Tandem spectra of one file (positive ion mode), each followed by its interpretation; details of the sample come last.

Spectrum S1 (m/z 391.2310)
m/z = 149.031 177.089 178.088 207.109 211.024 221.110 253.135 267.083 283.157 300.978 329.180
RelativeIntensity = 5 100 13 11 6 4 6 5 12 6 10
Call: Fragments: 329.180 C14H25N4O5+, 283.157 C9H23N4O6+, 207.109 C6H15N4O4+. Ion C15H31N6O6+, likely [M+H]+ of C15H30N6O6; structure open. RT = 1.7 min.
Chance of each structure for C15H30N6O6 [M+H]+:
- Hexa(methoxymethyl)melamine, COCN(COC)c1nc(N(COC)COC)nc(N(COC)COC)n1 0.30
- not listed 0.70

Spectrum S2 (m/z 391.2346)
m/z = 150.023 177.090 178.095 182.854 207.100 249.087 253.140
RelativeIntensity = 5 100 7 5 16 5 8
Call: Ion C15H31N6O6+, likely [M+H]+ of C15H30N6O6; structure open. Likely class: Organonitrogen compounds. RT = 3.2 min.
Chance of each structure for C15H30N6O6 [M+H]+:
- Hexa(methoxymethyl)melamine, COCN(COC)c1nc(N(COC)COC)nc(N(COC)COC)n1 0.30
- not listed 0.70

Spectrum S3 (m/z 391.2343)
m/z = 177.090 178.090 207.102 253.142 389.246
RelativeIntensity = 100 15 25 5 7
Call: Ion C15H31N6O6+, likely [M+H]+ of C15H30N6O6; structure open. RT = 3.7 min.
Chance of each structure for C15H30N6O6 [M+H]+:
- Hexa(methoxymethyl)melamine, COCN(COC)c1nc(N(COC)COC)nc(N(COC)COC)n1 0.30
- not listed 0.70

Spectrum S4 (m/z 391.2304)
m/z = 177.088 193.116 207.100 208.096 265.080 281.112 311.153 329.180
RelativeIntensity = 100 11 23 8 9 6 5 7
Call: Fragment formulas: 329.180 C14H25N4O5+, 208.096 C11H14NO3+. [M+H]+ of C15H30N6O6, probably Hexa(methoxymethyl)melamine, COCN(COC)c1nc(N(COC)COC)nc(N(COC)COC)n1. RT = 3.7 min.
Chance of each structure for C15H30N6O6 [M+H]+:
- Hexa(methoxymethyl)melamine, COCN(COC)c1nc(N(COC)COC)nc(N(COC)COC)n1 0.80
- not listed 0.20

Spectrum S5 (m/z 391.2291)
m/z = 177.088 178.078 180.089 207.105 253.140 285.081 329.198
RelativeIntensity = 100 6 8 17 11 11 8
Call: Ion C15H31N6O6+, likely [M+H]+ of C15H30N6O6; structure open. Likely class: Organonitrogen compounds. RT = 5.6 min.
Chance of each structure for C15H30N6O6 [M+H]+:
- Hexa(methoxymethyl)melamine, COCN(COC)c1nc(N(COC)COC)nc(N(COC)COC)n1 0.30
- not listed 0.70

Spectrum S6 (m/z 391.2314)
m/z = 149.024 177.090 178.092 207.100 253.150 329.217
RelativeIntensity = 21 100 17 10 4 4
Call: Peaks explained: 253.150 C8H21N4O5+, 177.090 C11H13O2+, 149.024 C8H5O3+. [M+H]+ of C15H30N6O6, probably Hexa(methoxymethyl)melamine, COCN(COC)c1nc(N(COC)COC)nc(N(COC)COC)n1. RT = 7.9 min.
Chance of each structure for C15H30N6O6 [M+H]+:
- Hexa(methoxymethyl)melamine, COCN(COC)c1nc(N(COC)COC)nc(N(COC)COC)n1 0.87
- not listed 0.13

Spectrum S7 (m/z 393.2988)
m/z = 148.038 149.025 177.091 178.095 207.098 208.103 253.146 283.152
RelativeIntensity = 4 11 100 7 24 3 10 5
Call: Best ion formula, uncertain: C22H42NaO4+. This ion alone may not settle the call. RT = 7.9 min

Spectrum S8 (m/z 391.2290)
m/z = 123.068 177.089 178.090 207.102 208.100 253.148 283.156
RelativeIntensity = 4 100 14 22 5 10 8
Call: Ion C15H31N6O6+, likely [M+H]+ of C15H30N6O6; structure open. Likely class: Organonitrogen compounds. RT = 8.2 min.
Chance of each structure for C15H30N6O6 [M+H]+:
- Hexa(methoxymethyl)melamine, COCN(COC)c1nc(N(COC)COC)nc(N(COC)COC)n1 0.30
- not listed 0.70

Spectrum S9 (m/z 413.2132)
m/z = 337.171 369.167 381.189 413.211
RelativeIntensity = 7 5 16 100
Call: Mass differences fit CH4O to 381.189. [M+Na]+ of C15H30N6O6, probably Hexa(methoxymethyl)melamine, COCN(COC)c1nc(N(COC)COC)nc(N(COC)COC)n1. A better scan would help confirm this. RT = 8.9 min.
Chance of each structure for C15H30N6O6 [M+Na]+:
- Hexa(methoxymethyl)melamine, COCN(COC)c1nc(N(COC)COC)nc(N(COC)COC)n1 0.74
- not listed 0.26

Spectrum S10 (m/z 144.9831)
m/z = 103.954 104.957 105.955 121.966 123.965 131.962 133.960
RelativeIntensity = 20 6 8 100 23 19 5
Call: Reads as inorganic or metal-containing ion. A better scan would help confirm this. RT = 9.0 min

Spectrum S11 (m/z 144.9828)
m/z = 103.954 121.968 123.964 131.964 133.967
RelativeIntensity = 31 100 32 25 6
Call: Reads as inorganic or metal-containing ion. A better scan would help confirm this. RT = 9.3 min

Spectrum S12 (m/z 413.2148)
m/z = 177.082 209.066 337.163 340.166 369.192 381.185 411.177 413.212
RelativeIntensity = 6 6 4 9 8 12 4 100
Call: Mass differences fit CH4O to 381.185. Tentatively Hexa(methoxymethyl)melamine, COCN(COC)c1nc(N(COC)COC)nc(N(COC)COC)n1 (C15H30N6O6, [M+Na]+). RT = 9.4 min

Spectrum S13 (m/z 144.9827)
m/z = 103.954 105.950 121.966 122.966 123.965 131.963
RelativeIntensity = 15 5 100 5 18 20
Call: Reads as inorganic or metal-containing ion. A better scan would help confirm this. RT = 9.7 min

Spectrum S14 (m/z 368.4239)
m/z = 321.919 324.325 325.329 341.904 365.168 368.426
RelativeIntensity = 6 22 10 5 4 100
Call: Best ion formula, uncertain: C25H54N+. RT = 9.9 min

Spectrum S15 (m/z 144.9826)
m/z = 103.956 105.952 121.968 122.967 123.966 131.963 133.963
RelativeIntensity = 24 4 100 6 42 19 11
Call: Best ion formula, uncertain: C5H2N2NaS+. This spectrum alone may not be enough to confirm it. Some main peaks are unassigned, so the spectrum may be mixed. RT = 10.2 min

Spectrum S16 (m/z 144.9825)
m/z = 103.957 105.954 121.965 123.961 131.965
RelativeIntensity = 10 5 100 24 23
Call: Best ion formula, uncertain: C5H2N2NaS+. This spectrum alone may not be enough to confirm it. Some main peaks are unassigned, so the spectrum may be mixed. RT = 10.6 min

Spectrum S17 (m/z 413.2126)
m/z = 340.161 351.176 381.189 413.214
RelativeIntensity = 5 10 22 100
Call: Mass differences fit CH4O to 381.189. [M+Na]+ of C15H30N6O6, probably Hexa(methoxymethyl)melamine, COCN(COC)c1nc(N(COC)COC)nc(N(COC)COC)n1. This ion alone may not settle the call. RT = 10.9 min

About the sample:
Study design: Soil samples, solvent and system blanks, and retention time standard mixes supporting a 3D LC-MS imaging study of tomato and pepper plants. The runs are support data with no treatment comparison.
Run type: blank
Project: 3D Nightshades Soils, Blanks, Standards
Tags: Plants, Soil, Untargeted Metabolomics, Metabolomics
Repository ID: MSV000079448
